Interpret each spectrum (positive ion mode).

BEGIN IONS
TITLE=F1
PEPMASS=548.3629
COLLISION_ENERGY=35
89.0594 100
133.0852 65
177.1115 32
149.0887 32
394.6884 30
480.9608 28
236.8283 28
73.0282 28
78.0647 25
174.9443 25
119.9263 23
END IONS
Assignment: Ion formula probably C24H54NO12+. This spectrum alone may not be enough to confirm it. The spectrum may be mixed. RT = 692 s.
Annotated peaks: 177.1115 C8H17O4+ | 133.0852 C6H13O3+ | 89.0594 C4H9O2+ | 73.0282 C3H5O2+

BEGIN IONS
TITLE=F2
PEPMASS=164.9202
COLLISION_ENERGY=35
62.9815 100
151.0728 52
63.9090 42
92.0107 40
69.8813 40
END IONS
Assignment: Reads as inorganic or metal-containing ion. RT = 695 s

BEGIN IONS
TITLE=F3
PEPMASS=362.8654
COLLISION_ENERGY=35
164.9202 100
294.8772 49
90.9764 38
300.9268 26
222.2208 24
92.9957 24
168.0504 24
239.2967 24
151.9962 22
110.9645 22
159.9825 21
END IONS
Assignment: Reads as inorganic or metal-containing ion. RT = 716 s

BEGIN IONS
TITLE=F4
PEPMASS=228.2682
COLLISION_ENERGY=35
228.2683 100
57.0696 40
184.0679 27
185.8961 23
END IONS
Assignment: Ion formula probably C15H34N+. The spectrum may be mixed. RT = 733 s

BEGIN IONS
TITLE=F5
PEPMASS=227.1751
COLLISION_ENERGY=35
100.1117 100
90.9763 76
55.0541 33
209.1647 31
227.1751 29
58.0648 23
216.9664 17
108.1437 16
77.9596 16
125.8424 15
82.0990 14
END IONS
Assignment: [M+H]+ of C12H22N2O2; best candidate, uncertain: 1,8-diazacyclotetradecane-2,7-dione, O=C1CCCCC(=O)NCCCCCCN1. A better scan would help confirm this. The spectrum may be mixed. RT = 736 s.
Possible structures for C12H22N2O2 [M+H]+ (probability): 1,8-diazacyclotetradecane-2,7-dione, O=C1CCCCC(=O)NCCCCCCN1, p=0.59 | other, p=0.41
Annotated peaks: 227.1751 C12H23N2O2+ precursor | 209.1647 C12H21N2O+ loss of H2O | 100.1117 C6H14N+ | 58.0648 C3H8N+ | 55.0541 C4H7+

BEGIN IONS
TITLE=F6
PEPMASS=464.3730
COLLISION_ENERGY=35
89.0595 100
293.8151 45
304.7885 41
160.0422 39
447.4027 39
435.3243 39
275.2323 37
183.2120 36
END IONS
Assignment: Ion formula probably C28H50NO4+. A better scan would help confirm this. Some main peaks are unassigned, so the spectrum may be mixed. The spectrum may be mixed. RT = 737 s

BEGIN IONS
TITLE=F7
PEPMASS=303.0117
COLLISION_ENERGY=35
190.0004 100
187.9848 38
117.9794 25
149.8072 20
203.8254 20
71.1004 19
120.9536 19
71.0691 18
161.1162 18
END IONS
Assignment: Formula candidates: C9H8ClN4O6+ (45% of fragment height). RT = 743 s

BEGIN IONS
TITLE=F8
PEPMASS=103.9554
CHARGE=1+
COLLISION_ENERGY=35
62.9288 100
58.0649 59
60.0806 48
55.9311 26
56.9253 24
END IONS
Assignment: No annotation. RT = 743 s

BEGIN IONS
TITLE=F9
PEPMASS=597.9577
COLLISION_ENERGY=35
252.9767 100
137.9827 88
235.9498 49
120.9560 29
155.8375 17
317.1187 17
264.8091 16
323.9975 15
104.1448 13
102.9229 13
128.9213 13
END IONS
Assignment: Reads as inorganic or metal-containing ion. RT = 758 s

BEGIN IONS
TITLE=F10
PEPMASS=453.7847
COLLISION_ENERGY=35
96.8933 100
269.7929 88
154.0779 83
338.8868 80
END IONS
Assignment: Reads as inorganic or metal-containing ion. RT = 766 s

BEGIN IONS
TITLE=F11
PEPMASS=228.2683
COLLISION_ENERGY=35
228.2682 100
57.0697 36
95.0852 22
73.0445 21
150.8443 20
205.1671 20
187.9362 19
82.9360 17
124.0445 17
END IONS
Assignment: Ion formula probably C15H34N+. The spectrum may be mixed. RT = 793 s

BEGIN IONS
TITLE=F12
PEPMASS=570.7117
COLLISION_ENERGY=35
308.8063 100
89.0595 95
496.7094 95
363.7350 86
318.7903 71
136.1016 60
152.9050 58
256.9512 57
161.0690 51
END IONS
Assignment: Reads as inorganic or metal-containing ion. RT = 807 s

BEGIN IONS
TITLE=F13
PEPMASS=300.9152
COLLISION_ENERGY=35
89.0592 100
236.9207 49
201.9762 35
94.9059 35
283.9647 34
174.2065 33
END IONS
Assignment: Reads as inorganic or metal-containing ion. RT = 846 s

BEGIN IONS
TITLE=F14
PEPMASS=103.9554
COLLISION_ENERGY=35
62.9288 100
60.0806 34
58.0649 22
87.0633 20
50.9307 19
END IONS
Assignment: No annotation. RT = 853 s

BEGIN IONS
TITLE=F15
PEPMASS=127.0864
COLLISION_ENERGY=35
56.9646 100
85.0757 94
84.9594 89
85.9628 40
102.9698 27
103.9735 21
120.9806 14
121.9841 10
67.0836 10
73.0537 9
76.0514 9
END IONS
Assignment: Mass differences fit C2H2O to 85.0757. The spectrum may be mixed. RT = 860 s

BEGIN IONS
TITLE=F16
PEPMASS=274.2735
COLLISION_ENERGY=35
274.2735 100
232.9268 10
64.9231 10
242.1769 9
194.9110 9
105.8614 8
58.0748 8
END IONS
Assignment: Ion formula probably C16H36NO2+. The spectrum may be mixed. RT = 860 s

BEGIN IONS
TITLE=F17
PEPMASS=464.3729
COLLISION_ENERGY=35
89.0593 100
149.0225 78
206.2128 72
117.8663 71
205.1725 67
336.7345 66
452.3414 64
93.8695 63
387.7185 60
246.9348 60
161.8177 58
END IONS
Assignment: Ion formula probably C28H50NO4+. Some main peaks are unassigned, so the spectrum may be mixed. The spectrum may be mixed. RT = 882 s

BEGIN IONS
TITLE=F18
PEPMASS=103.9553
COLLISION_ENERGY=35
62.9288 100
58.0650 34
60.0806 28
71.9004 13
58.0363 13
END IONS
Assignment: Not annotated. RT = 887 s

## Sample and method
Mass spectrometer: Obitrap ID-X Tribrid
Run type: blank
Method: HILIC, positive ESI, metabolomics
Data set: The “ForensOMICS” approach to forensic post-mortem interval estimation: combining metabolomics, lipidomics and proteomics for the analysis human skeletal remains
